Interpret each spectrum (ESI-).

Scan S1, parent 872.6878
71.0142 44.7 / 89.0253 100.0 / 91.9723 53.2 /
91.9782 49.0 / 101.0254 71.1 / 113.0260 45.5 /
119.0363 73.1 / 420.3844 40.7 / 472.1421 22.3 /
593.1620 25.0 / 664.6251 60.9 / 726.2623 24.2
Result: Tentative composition C49H94NO11-. Estimated probability 0.75. tR 859 s. Energy setting: 27.5.
Fragment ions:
664.6251 C42H82NO4-
420.3844 C27H50NO2-
119.0363 C4H7O4-
113.0260 C5H5O3-
101.0254 C4H5O3-
89.0253 C3H5O3-
71.0142 C3H3O2-

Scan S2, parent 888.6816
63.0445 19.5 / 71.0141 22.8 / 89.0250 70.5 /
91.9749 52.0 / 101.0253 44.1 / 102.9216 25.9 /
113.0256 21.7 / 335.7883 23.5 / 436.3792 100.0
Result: By mass alone: 113.0256 C5H5O3-, 101.0253 C4H5O3-, 89.0250 C3H5O3-, 71.0141 C3H3O2-, 63.0445 C2H7O2-. No confident formula. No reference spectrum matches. tR 833 s. Energy setting: 27.5.

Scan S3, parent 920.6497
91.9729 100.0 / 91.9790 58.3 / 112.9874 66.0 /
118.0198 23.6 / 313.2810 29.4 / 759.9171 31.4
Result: Tentative composition C50H89F3NO10-. This ion alone may not settle the call. Much of the strong signal is not assigned to this ion. tR 815 s. Energy setting: 27.5.

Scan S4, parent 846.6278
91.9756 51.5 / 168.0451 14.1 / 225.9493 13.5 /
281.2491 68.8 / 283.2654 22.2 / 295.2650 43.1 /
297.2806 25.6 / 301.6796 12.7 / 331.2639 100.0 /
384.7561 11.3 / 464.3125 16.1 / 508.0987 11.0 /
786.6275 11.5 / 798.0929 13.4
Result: C46H89NO10P-; most likely C45H88NO8P as [M+HCOO]-. No structure assigned. Likely class: Glycerophospholipids. This scan alone may not settle the call. Estimated probability 0.78. tR 842 s. Energy setting: 27.5.
Fragment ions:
331.2639 C22H35O2-
297.2806 C19H37O2-
295.2650 C19H35O2-
283.2654 C18H35O2-
281.2491 C18H33O2-
168.0451 C11H6NO-

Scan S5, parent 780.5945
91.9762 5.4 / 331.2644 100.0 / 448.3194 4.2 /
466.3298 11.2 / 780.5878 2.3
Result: Likely the lipid PE O-40:4 (C45H84NO7P, [M-H]-). Estimated probability 0.80. tR 868 s. Energy setting: 27.5.
Fragment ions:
780.5878 precursor
466.3298 C23H49NO6P-
448.3194 C23H47NO5P-
331.2644 C22H35O2-

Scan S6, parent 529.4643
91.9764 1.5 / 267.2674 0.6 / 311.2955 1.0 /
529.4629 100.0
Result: Tentative composition C35H61O3-. tR 868 s. Energy setting: 27.5.

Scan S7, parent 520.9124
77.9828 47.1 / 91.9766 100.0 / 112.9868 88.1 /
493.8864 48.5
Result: Reads as inorganic or metal-containing ion. Estimated probability 0.65. tR 865 s. Energy setting: 27.5.

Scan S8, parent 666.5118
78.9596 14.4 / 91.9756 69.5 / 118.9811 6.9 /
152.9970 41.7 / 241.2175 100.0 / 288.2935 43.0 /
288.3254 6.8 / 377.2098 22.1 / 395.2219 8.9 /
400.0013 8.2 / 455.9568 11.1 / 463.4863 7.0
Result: Ranked ion formulas (unconfirmed): C35H73NO8P-, score 0.34. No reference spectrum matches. tR 835 s. Energy setting: 27.5.

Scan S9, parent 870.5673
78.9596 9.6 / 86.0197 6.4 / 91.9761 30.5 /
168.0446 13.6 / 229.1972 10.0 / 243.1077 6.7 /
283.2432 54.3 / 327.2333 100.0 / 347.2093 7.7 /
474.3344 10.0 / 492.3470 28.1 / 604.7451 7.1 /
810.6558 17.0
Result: Likely the lipid PE O-42:7 (C47H82NO7P, [M-H+HCOONa]-). This ion alone may not settle the call. Estimated probability 0.75. tR 851 s. Energy setting: 27.5.
Fragment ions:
229.1972 C17H25-
78.9596 O3P-

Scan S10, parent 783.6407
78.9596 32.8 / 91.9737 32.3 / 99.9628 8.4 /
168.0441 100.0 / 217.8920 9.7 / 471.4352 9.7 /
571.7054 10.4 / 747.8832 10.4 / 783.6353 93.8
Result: Tentative composition C45H88N2O6P-. This ion alone may not settle the call. Estimated probability 0.65. tR 831 s. Energy setting: 27.5.
Fragment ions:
783.6353 precursor
168.0441 C4H11NO4P-
78.9596 O3P-

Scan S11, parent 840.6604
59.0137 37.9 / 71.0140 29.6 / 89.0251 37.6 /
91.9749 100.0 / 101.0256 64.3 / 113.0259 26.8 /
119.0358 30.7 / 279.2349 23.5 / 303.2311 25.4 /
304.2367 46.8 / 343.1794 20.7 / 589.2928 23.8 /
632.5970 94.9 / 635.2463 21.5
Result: Tentative composition C48H90NO10-. Estimated probability 0.65. tR 857 s. Energy setting: 27.5.
Fragment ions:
632.5970 C41H78NO3-
279.2349 C18H31O2-
119.0358 C4H7O4-
113.0259 C5H5O3-
101.0256 C4H5O3-
89.0251 C3H5O3-
71.0140 C3H3O2-
59.0137 C2H3O2-

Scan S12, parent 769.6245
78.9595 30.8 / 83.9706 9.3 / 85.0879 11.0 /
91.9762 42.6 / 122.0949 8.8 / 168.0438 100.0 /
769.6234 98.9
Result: Tentatively the lipid SM 39:2;O2 (C44H87N2O6P, [M-H]-). Estimated probability 0.63. tR 794 s. Energy setting: 27.5.
Fragment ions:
769.6234 precursor
168.0438 C4H11NO4P-
78.9595 O3P-

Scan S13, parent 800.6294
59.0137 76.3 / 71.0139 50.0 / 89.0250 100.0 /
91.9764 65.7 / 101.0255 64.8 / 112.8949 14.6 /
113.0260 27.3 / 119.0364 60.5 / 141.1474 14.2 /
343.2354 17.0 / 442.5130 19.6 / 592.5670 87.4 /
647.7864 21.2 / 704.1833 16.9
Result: Tentative composition C45H86NO10-. Estimated probability 0.62. tR 800 s. Energy setting: 27.5.
Fragment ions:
592.5670 C38H74NO3-
119.0364 C4H7O4-
113.0260 C5H5O3-
101.0255 C4H5O3-
89.0250 C3H5O3-
71.0139 C3H3O2-
59.0137 C2H3O2-

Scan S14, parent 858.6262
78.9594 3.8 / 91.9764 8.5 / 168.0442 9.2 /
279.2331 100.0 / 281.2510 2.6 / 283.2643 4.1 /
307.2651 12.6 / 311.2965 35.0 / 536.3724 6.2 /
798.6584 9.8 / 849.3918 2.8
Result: C47H89NO10P-; most likely C46H88NO8P as [M+HCOO]-. No structure assigned. Likely class: Glycerophospholipids. This scan alone may not settle the call. Estimated probability 0.90. tR 833 s. Energy setting: 27.5.
Fragment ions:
536.3724 C27H55NO7P-
311.2965 C20H39O2-
307.2651 C20H35O2-
283.2643 C18H35O2-
279.2331 C18H31O2-
168.0442 C4H11NO4P-

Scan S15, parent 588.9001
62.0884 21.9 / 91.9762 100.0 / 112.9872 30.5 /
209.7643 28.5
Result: Reads as inorganic or metal-containing ion. Estimated probability 0.65. tR 863 s. Energy setting: 27.5.

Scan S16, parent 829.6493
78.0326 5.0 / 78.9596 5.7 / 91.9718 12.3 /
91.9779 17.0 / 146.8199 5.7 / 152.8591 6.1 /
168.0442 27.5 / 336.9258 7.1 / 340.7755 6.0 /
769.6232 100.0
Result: Likely the lipid SM 40:2;O2 (C45H89N2O6P, [M+HCOO]-). Estimated probability 0.87. tR 815 s. Energy setting: 27.5.
Fragment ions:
769.6232 C44H86N2O6P- (C2H4O2 lost)
168.0442 C4H11NO4P-
78.9596 O3P-

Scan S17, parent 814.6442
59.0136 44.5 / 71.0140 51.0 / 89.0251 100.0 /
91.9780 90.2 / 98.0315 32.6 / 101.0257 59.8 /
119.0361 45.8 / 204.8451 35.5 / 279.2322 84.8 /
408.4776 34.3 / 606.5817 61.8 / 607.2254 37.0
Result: Tentative composition C46H88NO10-. This ion alone may not settle the call. Estimated probability 0.81. tR 868 s. Energy setting: 27.5.
Fragment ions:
606.5817 C39H76NO3-
279.2322 C18H31O2-
119.0361 C4H7O4-
101.0257 C4H5O3-
89.0251 C3H5O3-
71.0140 C3H3O2-
59.0136 C2H3O2-

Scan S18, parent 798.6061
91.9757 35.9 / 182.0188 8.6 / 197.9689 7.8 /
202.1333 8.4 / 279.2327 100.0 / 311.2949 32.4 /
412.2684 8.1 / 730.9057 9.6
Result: C45H85NO8P-; most likely C45H86NO8P as [M-H]-. No structure assigned. Likely class: Glycerophospholipids. This scan alone may not settle the call. Estimated probability 0.88. tR 819 s. Energy setting: 27.5.
Structure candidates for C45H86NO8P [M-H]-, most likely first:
CCCCCC=CCC=CCCCCCCCCCC(=O)OCC(COP(=O)(O)OCCN(C)C)OC(=O)CCCCCCCCCCCCCCCCC 21%
CCCCCC=CCC=CCCCCCCCCCC(=O)OC(COC(=O)CCCCCCCCCCCCCCCCC)COP(=O)(O)OCCN(C)C 16%
not listed 63%
Fragment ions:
311.2949 C20H39O2-
279.2327 C18H31O2-

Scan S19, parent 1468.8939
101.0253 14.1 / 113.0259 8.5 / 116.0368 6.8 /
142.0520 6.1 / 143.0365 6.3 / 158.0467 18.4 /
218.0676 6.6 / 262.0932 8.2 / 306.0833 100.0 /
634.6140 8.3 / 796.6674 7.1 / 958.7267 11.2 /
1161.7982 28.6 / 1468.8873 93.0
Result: By mass alone: 142.0520 C6H8NO3-, 113.0259 C5H5O3-, 101.0253 C4H5O3-. No confident formula. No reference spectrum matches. tR 831 s. Energy setting: 27.5.

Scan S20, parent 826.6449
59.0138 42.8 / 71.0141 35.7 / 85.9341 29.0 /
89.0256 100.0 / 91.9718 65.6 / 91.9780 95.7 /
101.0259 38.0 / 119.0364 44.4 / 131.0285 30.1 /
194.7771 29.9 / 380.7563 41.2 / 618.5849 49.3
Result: Tentative composition C47H88NO10-. This ion alone may not settle the call. Estimated probability 0.76. tR 833 s. Energy setting: 27.5.
Fragment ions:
618.5849 C40H76NO3-
119.0364 C4H7O4-
101.0259 C4H5O3-
89.0256 C3H5O3-
71.0141 C3H3O2-
59.0138 C2H3O2-

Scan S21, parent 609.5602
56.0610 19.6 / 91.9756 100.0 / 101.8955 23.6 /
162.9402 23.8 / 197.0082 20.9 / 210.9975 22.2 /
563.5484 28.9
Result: Reads as inorganic or metal-containing ion. Estimated probability 0.65. tR 823 s. Energy setting: 27.5.

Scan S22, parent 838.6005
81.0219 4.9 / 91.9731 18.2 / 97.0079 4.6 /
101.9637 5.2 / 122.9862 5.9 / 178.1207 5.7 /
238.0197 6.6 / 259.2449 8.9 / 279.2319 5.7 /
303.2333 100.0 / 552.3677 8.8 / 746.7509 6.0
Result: C47H85NO9P-; most likely C46H84NO7P as [M+HCOO]-. No structure assigned. Likely class: Glycerophospholipids. Estimated probability 0.70. tR 851 s. Energy setting: 27.5.
Fragment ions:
552.3677 C27H55NO8P-
303.2333 C20H31O2-
279.2319 C18H31O2-
259.2449 C19H31-
122.9862 C2H4O4P-

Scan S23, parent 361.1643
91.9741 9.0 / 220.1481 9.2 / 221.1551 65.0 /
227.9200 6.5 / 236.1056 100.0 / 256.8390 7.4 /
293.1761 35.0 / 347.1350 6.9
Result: Ranked ion formulas (unconfirmed): C20H25O6-, score 0.73. The first would be C20H26O6 as [M-H]-. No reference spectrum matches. tR 865 s. Energy setting: 27.5.

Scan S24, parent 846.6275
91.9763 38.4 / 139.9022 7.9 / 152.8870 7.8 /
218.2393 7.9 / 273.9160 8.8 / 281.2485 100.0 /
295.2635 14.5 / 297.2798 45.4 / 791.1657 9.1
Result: C46H89NO10P-; most likely C45H88NO8P as [M+HCOO]-. No structure assigned. Likely class: Glycerophospholipids. This scan alone may not settle the call. Estimated probability 0.75. tR 863 s. Energy setting: 27.5.
Fragment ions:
297.2798 C19H37O2-
295.2635 C19H35O2-
281.2485 C18H33O2-

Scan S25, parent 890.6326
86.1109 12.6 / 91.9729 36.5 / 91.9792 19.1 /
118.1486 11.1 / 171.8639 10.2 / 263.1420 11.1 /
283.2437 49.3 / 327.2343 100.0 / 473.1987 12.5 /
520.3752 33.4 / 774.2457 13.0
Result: Tentatively the lipid PC O-42:7 (C50H88NO7P, [M+HCOO]-). This scan alone may not settle the call. Estimated probability 0.62. tR 826 s. Energy setting: 27.5.
Fragment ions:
520.3752 C27H55NO6P-
283.2437 C21H31-
263.1420 C12H24O4P-

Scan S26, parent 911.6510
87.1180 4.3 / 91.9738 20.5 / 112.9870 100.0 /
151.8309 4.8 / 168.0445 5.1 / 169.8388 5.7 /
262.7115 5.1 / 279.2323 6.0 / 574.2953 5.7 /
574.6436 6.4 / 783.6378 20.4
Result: Tentative composition C48H93N2NaO10P-. This ion alone may not settle the call. Estimated probability 0.77. tR 831 s. Energy setting: 27.5.
Fragment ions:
112.9870 C2H2NaO4-
87.1180 C6H15-

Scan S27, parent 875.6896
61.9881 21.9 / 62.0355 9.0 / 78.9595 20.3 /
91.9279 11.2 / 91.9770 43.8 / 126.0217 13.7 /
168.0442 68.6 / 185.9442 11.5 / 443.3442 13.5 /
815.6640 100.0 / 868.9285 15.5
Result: Tentative composition C48H96N2O9P-. This scan alone may not settle the call. Estimated probability 0.83. tR 823 s. Energy setting: 27.5.
Fragment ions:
815.6640 C46H92N2O7P- (C2H4O2 lost)
185.9442 CHNO8P-
168.0442 C4H11NO4P-
78.9595 O3P-

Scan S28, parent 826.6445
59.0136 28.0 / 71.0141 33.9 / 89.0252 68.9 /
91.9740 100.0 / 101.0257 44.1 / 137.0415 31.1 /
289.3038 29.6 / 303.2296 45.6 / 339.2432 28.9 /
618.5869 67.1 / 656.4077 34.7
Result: Tentative composition C47H88NO10-. This ion alone may not settle the call. Estimated probability 0.81. tR 795 s. Energy setting: 27.5.
Fragment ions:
618.5869 C40H76NO3-
101.0257 C4H5O3-
89.0252 C3H5O3-
71.0141 C3H3O2-
59.0136 C2H3O2-

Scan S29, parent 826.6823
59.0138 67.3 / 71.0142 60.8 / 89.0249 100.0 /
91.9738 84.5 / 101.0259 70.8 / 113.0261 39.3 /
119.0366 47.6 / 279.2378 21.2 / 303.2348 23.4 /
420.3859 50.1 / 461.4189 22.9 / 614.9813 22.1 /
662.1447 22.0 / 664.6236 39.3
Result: Likely the lipid HexCer 42:1;O3 (C48H93NO9, [M-H]-). This scan alone may not settle the call. Estimated probability 0.85. tR 863 s. Energy setting: 27.5.
Fragment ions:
664.6236 C42H82NO4-
461.4189 C27H57O5-
420.3859 C27H50NO2-
303.2348 C20H31O2-
119.0366 C4H7O4-
101.0259 C4H5O3-
89.0249 C3H5O3-
71.0142 C3H3O2-
59.0138 C2H3O2-

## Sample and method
Species: Mus musculus
Acquired on: Thermo Q Exactive Orbitrap
Medium: control diet
Treatment: dimethyl fumarate
Material: blood plasma
This injection: sample source: Plasma; chromatography: Reversed phase; Thermo Acclaim C30 (150 x 2.1mm,3um); diet: ctrl
Title: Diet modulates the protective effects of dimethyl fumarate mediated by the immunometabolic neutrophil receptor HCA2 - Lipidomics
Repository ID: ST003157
